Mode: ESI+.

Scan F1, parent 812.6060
115.0749 10
120.9658 41
133.0856 12
184.0728 119 C9H12O4+•
199.1686 991 C12H23O2+
207.9974 261
227.1999 999 C14H27O2+
243.1949 12
270.3148 26
605.5485 72 C39H73O4+
627.5312 29
629.4713 14
Which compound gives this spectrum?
[M+NH4]+ of C42H82O13; probably CCCCCCCCCCCC(=O)OCCOCCOCCOCCOCCOCCOCCOCCOCCOCCOC(=O)CCCCCCCCC or a near isomer. RT = 31.3 min

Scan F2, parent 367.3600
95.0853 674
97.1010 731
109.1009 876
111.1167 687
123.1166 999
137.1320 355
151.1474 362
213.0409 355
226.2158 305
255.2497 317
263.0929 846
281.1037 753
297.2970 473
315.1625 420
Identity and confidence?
Low-mass fragments fit 151.1474 C11H19+, 137.1320 C10H17+, 123.1166 C9H15+, 111.1167 C8H15+, 109.1009 C8H13+, 97.1010 C7H13+, 95.0853 C7H11+. RT = 31.4 min

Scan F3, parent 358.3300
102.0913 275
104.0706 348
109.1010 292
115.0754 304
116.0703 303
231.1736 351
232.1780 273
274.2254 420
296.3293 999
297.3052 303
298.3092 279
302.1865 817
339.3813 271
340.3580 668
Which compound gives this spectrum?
Best ion formula, uncertain: C21H44NO3+. RT = 31.4 min

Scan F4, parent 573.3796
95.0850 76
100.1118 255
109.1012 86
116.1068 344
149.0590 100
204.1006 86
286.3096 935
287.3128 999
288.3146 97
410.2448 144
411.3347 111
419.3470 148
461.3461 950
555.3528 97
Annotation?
Low-mass fragments fit 109.1012 C8H13+, 100.1118 C6H14N+, 95.0850 C7H11+. RT = 31.4 min

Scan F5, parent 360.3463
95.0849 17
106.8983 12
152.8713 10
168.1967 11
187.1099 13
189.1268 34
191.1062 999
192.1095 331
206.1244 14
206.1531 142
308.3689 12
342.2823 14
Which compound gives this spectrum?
Best ion formula, uncertain: C21H46NO3+. This scan alone may not settle the call. RT = 31.5 min

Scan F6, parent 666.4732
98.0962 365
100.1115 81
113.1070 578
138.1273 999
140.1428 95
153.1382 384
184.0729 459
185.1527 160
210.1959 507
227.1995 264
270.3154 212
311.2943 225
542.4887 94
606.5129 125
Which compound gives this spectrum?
Low-mass fragments fit 153.1382 C9H17N2+, 140.1428 C9H18N+, 138.1273 C9H16N+, 113.1070 C6H13N2+, 100.1115 C6H14N+, 98.0962 C6H12N+. RT = 31.5 min

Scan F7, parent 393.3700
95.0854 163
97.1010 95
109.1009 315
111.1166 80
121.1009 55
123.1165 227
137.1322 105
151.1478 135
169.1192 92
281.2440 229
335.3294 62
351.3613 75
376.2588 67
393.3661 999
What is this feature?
Neutral losses: C2H2O to 351.3613. Low-mass fragments fit 151.1478 C11H19+, 137.1322 C10H17+, 123.1165 C9H15+, 121.1009 C9H13+, 111.1166 C8H15+, 109.1009 C8H13+, 97.1010 C7H13+, 95.0854 C7H11+. RT = 31.6 min

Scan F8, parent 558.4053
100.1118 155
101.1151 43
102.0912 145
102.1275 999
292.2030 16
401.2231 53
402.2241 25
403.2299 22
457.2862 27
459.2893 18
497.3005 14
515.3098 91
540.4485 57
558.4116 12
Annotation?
Low-mass fragments fit 102.1275 C6H16N+, 100.1118 C6H14N+. RT = 31.7 min

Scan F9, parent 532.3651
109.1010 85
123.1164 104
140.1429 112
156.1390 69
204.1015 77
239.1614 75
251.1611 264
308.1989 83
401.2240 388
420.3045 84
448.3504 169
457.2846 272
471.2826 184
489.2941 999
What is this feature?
Low-mass fragments fit 140.1429 C9H18N+, 123.1164 C9H15+, 109.1010 C8H13+. RT = 31.8 min

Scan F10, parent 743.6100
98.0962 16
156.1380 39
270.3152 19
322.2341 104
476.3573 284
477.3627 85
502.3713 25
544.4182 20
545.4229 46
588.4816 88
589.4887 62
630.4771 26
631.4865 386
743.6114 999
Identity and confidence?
Candidate ion formulas, none certain: C42H83N2O8+ (93% of fragment height). RT = 31.8 min

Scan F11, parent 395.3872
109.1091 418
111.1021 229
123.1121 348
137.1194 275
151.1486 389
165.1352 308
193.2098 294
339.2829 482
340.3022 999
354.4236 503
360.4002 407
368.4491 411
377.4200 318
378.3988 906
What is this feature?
Best ion formula, uncertain: C26H51O2+. This scan alone may not settle the call. Much of the strong signal is not assigned to this ion. RT = 32.1 min

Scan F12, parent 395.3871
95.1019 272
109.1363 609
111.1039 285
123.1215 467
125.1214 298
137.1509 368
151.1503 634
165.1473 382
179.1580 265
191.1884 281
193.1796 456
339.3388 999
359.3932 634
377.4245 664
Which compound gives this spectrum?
Composition C26H51O2+; not identified further. This scan alone may not settle the call. Much of the strong signal is not assigned to this ion. RT = 32.3 min

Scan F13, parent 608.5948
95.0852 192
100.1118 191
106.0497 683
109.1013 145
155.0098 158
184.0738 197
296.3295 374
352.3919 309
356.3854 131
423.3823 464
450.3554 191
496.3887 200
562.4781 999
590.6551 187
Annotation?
Best ion formula, uncertain: C39H78NO3+. This scan alone may not settle the call. RT = 32.3 min

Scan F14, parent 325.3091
95.0853 732 C7H11+
97.1009 882 C7H13+
109.1010 606 C8H13+
111.1166 620 C8H15+
121.1011 327 C9H13+
123.1164 567 C9H15+
135.1161 260 C10H15+
137.1322 360 C10H17+
149.1327 349 C11H17+
153.1270 248 C10H17O+
163.1470 281 C12H19+
223.2057 206 C15H27O+
289.2871 228 C21H37+ (loss of 2 H2O)
307.2994 999 C21H39O+ (loss of H2O)
Annotation?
C21H41O2+; most likely C21H40O2 as [M+H]+. No structure assigned. RT = 32.3 min

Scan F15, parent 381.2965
97.1010 21 C7H13+
109.1009 26 C8H13+
111.1167 19 C8H15+
123.1164 39 C9H15+
135.1165 7 C10H15+
137.1322 17 C10H17+
151.1481 13 C11H19+
163.1478 9 C12H19+
284.2928 8
335.3317 7
338.3755 23
349.3598 8
363.3251 13
381.2962 999 precursor
Annotation?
Best ion formula, uncertain: C21H42NaO4+. RT = 32.4 min

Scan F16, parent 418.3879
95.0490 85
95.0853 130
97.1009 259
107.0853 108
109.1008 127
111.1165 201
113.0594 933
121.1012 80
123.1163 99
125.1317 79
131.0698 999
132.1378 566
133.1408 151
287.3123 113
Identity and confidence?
Candidate ion formulas, none certain: C24H52NO4+ (85% of fragment height). Under C24H52NO4+: assigned ions: 131.0698 C6H11O3+, 125.1317 C9H17+, 123.1163 C9H15+, 121.1012 C9H13+, 113.0594 C6H9O2+, 111.1165 C8H15+, 109.1008 C8H13+, 107.0853 C8H11+, 97.1009 C7H13+, 95.0853 C7H11+, 95.0490 C6H7O+. RT = 32.4 min

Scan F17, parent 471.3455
107.0853 346 C8H11+
109.1009 556 C8H13+
121.1009 448 C9H13+
123.1164 343 C9H15+
135.0800 514 C9H11O+
149.0956 732 C10H13O+
163.1476 651 C12H19+
177.0904 374 C11H13O2+
187.1474 380 C14H19+
191.1424 472 C13H19O+
205.1579 999 C14H21O+
233.1529 901 C15H21O2+
247.1685 362 C16H23O2+
251.1632 337 C15H23O3+
Which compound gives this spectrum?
C30H47O4+; most likely C30H46O4 as [M+H]+. No structure assigned. RT = 32.5 min

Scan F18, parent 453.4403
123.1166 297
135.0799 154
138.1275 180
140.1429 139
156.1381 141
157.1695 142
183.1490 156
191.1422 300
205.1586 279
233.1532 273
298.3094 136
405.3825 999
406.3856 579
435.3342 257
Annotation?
Low-mass fragments fit 157.1695 C9H21N2+, 140.1429 C9H18N+, 138.1275 C9H16N+, 123.1166 C9H15+. RT = 32.5 min

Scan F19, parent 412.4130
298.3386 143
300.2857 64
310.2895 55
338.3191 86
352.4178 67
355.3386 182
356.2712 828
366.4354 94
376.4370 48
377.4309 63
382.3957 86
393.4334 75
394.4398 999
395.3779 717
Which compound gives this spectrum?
Best ion formula, uncertain: C26H54NO2+. Much of the strong signal is not assigned to this ion. RT = 32.5 min

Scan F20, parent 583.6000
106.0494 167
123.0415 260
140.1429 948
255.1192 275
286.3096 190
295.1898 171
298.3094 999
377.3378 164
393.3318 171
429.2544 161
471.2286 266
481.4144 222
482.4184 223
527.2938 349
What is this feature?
Low-mass fragments fit 140.1429 C9H18N+, 106.0494 C3H8NO3+. RT = 32.5 min

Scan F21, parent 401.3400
95.0855 219 C7H11+
97.0647 534 C6H9O+
109.1010 150 C8H13+
123.1166 112 C9H15+
149.0958 151 C10H13O+
159.1167 110 C12H15+
175.1114 112 C12H15O+
177.1271 728 C12H17O+
229.1582 110 C16H21O+
271.2053 119 C19H27O+
345.1611 170
365.3197 244 C27H41+ (loss of 2 H2O)
383.3301 999 C27H43O+ (loss of H2O)
401.3407 406 precursor
Identity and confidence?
[M+H]+ of C27H44O2; best candidate, uncertain: 7-alpha-hydroxy-4-cholesten-3-one, CC(C)CCCC(C)C1CCC2C3C(O)CC4=CC(=O)CCC4(C)C3CCC12C. RT = 32.6 min.
Ranked candidates for C27H44O2 [M+H]+: 7-alpha-hydroxy-4-cholesten-3-one, CC(C)CCCC(C)C1CCC2C3C(O)CC4=CC(=O)CCC4(C)C3CCC12C 51% | CC(C)CCCC(C)C1CC(O)C2C3CC=C4CC(=O)CCC4(C)C3CCC12C 8% | CC(C)CCCC(C)C1CCC2C3CC(O)C4=CC(=O)CCC4(C)C3CCC12C 6% | CC(C)CCCC(C)C1CCC2C3CCC4=CC(=O)CCC4(C)C3C(O)CC12C 5% | CC(C)CCCC(C)C1CCC2C3CCC4=CC(=O)CC(O)C4(C)C3CCC12C 4% | something else 26%

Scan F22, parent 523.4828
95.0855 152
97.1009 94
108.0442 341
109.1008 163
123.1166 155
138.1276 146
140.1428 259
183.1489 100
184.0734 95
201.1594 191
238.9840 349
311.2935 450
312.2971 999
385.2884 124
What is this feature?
Low-mass fragments fit 140.1428 C9H18N+, 138.1276 C9H16N+, 123.1166 C9H15+, 109.1008 C8H13+, 97.1009 C7H13+, 95.0855 C7H11+. RT = 32.8 min

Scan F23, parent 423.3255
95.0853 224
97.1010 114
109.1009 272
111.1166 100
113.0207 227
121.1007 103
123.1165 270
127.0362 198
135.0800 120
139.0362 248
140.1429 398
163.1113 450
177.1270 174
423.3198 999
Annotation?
Low-mass fragments fit 140.1429 C9H18N+, 123.1165 C9H15+, 121.1007 C9H13+, 111.1166 C8H15+, 109.1009 C8H13+, 97.1010 C7H13+, 95.0853 C7H11+. RT = 32.9 min

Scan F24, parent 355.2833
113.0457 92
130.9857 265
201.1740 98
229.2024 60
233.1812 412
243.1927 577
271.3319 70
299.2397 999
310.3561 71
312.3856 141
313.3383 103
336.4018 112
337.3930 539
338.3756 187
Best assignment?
Best ion formula, uncertain: C21H39O4+. This scan alone may not settle the call. Much of the strong signal is not assigned to this ion. RT = 33.0 min

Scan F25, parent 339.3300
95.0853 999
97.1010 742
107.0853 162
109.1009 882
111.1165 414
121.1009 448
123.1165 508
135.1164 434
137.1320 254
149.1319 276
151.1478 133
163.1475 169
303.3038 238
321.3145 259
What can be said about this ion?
Low-mass fragments fit 137.1320 C10H17+, 135.1164 C10H15+, 123.1165 C9H15+, 121.1009 C9H13+, 111.1165 C8H15+, 109.1009 C8H13+, 107.0853 C8H11+, 97.1010 C7H13+, 95.0853 C7H11+. RT = 33.0 min

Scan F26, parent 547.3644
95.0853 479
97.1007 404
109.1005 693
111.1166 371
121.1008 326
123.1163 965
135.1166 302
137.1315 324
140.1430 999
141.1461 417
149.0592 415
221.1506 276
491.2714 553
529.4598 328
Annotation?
Low-mass fragments fit 140.1430 C9H18N+, 137.1315 C10H17+, 135.1166 C10H15+, 123.1163 C9H15+, 121.1008 C9H13+, 111.1166 C8H15+, 109.1005 C8H13+, 97.1007 C7H13+, 95.0853 C7H11+. RT = 33.1 min

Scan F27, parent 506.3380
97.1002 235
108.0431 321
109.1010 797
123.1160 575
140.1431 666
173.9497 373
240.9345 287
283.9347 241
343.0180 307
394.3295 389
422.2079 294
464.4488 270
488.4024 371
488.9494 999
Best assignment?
Low-mass fragments fit 140.1431 C9H18N+, 123.1160 C9H15+, 109.1010 C8H13+, 97.1002 C7H13+. RT = 33.2 min

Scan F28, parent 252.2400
98.0961 48 C6H12N+
99.0910 10
113.1070 24
126.1268 13
138.1272 109 C9H16N+
140.1429 999 C9H18N+
153.1382 469 C9H17N2+ (loss of C6H13N)
155.1537 72 C9H19N2+ (loss of C6H11N)
180.1740 184 C12H22N+ (loss of C3H8N2)
195.1484 13
195.1848 165 C12H23N2+ (loss of C3H7N)
235.2158 13
252.2428 397 precursor
Identity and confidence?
C15H30N3+; most likely C15H29N3 as [M+H]+. No structure assigned. RT = 33.2 min

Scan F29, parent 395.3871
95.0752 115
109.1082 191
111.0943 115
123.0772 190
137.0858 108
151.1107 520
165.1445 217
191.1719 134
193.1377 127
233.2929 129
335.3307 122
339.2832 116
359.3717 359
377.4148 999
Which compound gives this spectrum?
Composition C26H51O2+; not identified further. This scan alone may not settle the call. Much of the strong signal is not assigned to this ion. RT = 33.3 min

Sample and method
Sample origin: Homo sapiens
MS platform: LTQ Orbitrap Velos
Sample metadata: treatment: mock infection; material: primary human airway epithelial cells; time: 0 h; method: lipidomics LC-MS/MS positive mode, HSS T3 column, LTQ Orbitrap Velos
Project: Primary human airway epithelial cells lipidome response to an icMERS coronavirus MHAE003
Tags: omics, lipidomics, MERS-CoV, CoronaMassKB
